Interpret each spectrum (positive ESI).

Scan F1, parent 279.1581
pic 57.0700 / 19.7 C4H9+
pic 149.0228 / 100.0 C8H5O3+
pic 167.0332 / 2.4
pic 191.0697 / 1.1
pic 205.0859 / 1.3
pic 209.0799 / 1.5
Call: [M+H]+ of C16H22O4; a weak lead is Dibutyl phthalate, CCCCOC(=O)c1ccccc1C(=O)OCCCC or something close to it. Likely class: Benzene and substituted derivatives. Estimated probability 0.55.
Chance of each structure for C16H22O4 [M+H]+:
  Dibutyl phthalate, CCCCOC(=O)c1ccccc1C(=O)OCCCC 0.55
  Diisobutyl phthalate, CC(C)COC(=O)c1ccccc1C(=O)OCC(C)C 0.11
  not listed 0.34

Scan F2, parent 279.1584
pic 57.0700 / 22.1 C4H9+
pic 149.0228 / 100.0 C8H5O3+
pic 167.0332 / 2.2
pic 205.0854 / 2.6
pic 223.0955 / 1.1
Call: [M+H]+ of C16H22O4; a weak lead is Dibutyl phthalate, CCCCOC(=O)c1ccccc1C(=O)OCCCC or something close to it. Likely class: Benzene and substituted derivatives. Estimated probability 0.52.
Chance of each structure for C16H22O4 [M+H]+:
  Dibutyl phthalate, CCCCOC(=O)c1ccccc1C(=O)OCCCC 0.52
  Diisobutyl phthalate, CC(C)COC(=O)c1ccccc1C(=O)OCC(C)C 0.15
  not listed 0.33

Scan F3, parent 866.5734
pic 71.0112 / 24.5
pic 87.0460 / 25.1
pic 103.0753 / 27.1 C5H11O2+
pic 589.5152 / 100.0 C38H69O4+
Call: Probably PI 35:2, C44H81O13P, as [M+NH4]+. Estimated probability 0.81.

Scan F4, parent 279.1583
pic 57.0700 / 23.0 C4H9+
pic 149.0228 / 100.0 C8H5O3+
pic 167.0332 / 3.3
pic 205.0851 / 1.7
pic 209.0808 / 1.0
pic 223.0956 / 1.7
Call: [M+H]+ of C16H22O4; a weak lead is Dibutyl phthalate, CCCCOC(=O)c1ccccc1C(=O)OCCCC or something close to it. Likely class: Benzene and substituted derivatives. Estimated probability 0.55.
Chance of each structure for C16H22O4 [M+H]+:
  Dibutyl phthalate, CCCCOC(=O)c1ccccc1C(=O)OCCCC 0.55
  Diisobutyl phthalate, CC(C)COC(=O)c1ccccc1C(=O)OCC(C)C 0.11
  not listed 0.34

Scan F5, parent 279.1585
pic 57.0700 / 24.7 C4H9+
pic 149.0228 / 100.0 C8H5O3+
pic 167.0338 / 2.8
pic 205.0856 / 2.1
pic 223.0960 / 1.6
Call: [M+H]+ of C16H22O4; a weak lead is Dibutyl phthalate, CCCCOC(=O)c1ccccc1C(=O)OCCCC or something close to it. Likely class: Benzene and substituted derivatives. Estimated probability 0.52.
Chance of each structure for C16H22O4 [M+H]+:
  Dibutyl phthalate, CCCCOC(=O)c1ccccc1C(=O)OCCCC 0.52
  Diisobutyl phthalate, CC(C)COC(=O)c1ccccc1C(=O)OCC(C)C 0.15
  not listed 0.33

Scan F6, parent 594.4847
pic 65.0614 / 15.8
pic 104.1068 / 100.0 C5H14NO+
pic 104.1126 / 24.1
pic 454.8507 / 22.7
pic 594.4836 / 49.4 precursor
Call: Probably LPC O-24:0, C32H68NO6P, as [M+H]+. Estimated probability 0.81.

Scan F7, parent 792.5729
pic 81.9301 / 4.5
pic 293.2790 / 5.1
pic 339.2879 / 100.0 C21H39O3+
pic 397.9577 / 5.6
Call: Ion C42H83NO10P+, likely [M+NH4]+ of C42H79O10P; structure open. Likely class: Glycerophospholipids. Estimated probability 0.81.

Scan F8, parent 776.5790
pic 55.9332 / 2.6
pic 58.0507 / 2.3
pic 122.9532 / 2.7
pic 181.1418 / 2.9
pic 184.0728 / 100.0 C5H15NO4P+
pic 311.1691 / 2.8
pic 372.4192 / 3.1
pic 386.8618 / 3.0
pic 607.2194 / 3.1
pic 710.3590 / 3.0
pic 748.2949 / 3.2
pic 776.5685 / 9.8 precursor
Call: Tentatively the lipid PC 34:1;O (C42H82NO9P, [M+H]+). Estimated probability 0.57.

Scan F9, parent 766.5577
pic 95.1066 / 9.6
pic 113.0548 / 11.2
pic 313.2717 / 95.8 C19H37O3+
pic 339.2879 / 100.0 C21H39O3+
pic 526.7208 / 12.8
Call: Ion C40H81NO10P+, likely [M+NH4]+ of C40H77O10P; structure open. Likely class: Glycerophospholipids. Estimated probability 0.81.

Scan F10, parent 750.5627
pic 54.9200 / 3.7
pic 58.9614 / 3.8
pic 126.1233 / 4.5
pic 175.8380 / 4.9
pic 178.1692 / 4.6
pic 184.0725 / 100.0 C5H15NO4P+
pic 259.9105 / 4.8
pic 296.0187 / 5.4
pic 632.5400 / 6.4
pic 646.0889 / 5.2
pic 750.5556 / 13.5 precursor
Call: Ion formula probably C40H81NO9P+. Estimated probability 0.84.
Chance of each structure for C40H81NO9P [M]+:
  CCCCCCCCCCCCCCCC(=O)OC(C(=O)CCCCCCCCCCCCCCC)C(COP(=O)(O)OCC[N+](C)(C)C)OO 0.14
  not listed 0.86

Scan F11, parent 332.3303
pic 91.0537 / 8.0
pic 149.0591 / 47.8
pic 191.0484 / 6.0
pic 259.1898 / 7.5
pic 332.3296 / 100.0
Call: Ion formula probably C23H42N+. The call may need more than this one scan.

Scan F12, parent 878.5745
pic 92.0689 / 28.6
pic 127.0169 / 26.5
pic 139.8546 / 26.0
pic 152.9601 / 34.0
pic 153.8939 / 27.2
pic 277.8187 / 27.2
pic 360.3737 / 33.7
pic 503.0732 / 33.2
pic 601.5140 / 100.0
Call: Ion formula probably C45H85NO13P+.

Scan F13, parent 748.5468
pic 60.9872 / 6.9
pic 104.0546 / 7.1
pic 105.1241 / 9.1
pic 146.8699 / 7.8
pic 184.0726 / 100.0 C5H15NO4P+
pic 229.9015 / 8.2
pic 320.1816 / 10.3
pic 443.7220 / 9.6
pic 638.0674 / 9.5
Call: Ion C40H79NO9P+, likely [M+H]+ of C40H78NO9P; structure open. Estimated probability 0.74.

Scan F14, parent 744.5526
pic 93.0796 / 4.5
pic 184.0728 / 100.0 C5H15NO4P+
pic 224.0600 / 5.3
pic 334.9107 / 5.8
pic 567.1316 / 5.6
pic 744.5504 / 6.3 precursor
Call: Ion formula probably C41H79NO8P+. Likely class: Glycerophospholipids. Estimated probability 0.90.

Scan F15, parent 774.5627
pic 70.8886 / 8.9
pic 181.9728 / 10.2
pic 184.0730 / 100.0 C5H15NO4P+
pic 245.0385 / 10.3
pic 382.8631 / 28.7
pic 391.0091 / 10.8
pic 774.5640 / 12.4 precursor
Call: Probably PC 34:2;O, C42H80NO9P, as [M+H]+. Estimated probability 0.82.

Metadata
Source: Homo sapiens
MS platform: Thermo Q Exactive Orbitrap
Preparation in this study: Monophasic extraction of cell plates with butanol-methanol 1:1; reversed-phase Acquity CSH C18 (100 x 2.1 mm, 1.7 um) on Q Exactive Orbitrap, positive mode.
Extract: butanol-methanol 1:1
Material: prostate cancer cells
Strain: CWR22res
Genotype: empty vector control
Run details: condition: CWR22res_EV
Title: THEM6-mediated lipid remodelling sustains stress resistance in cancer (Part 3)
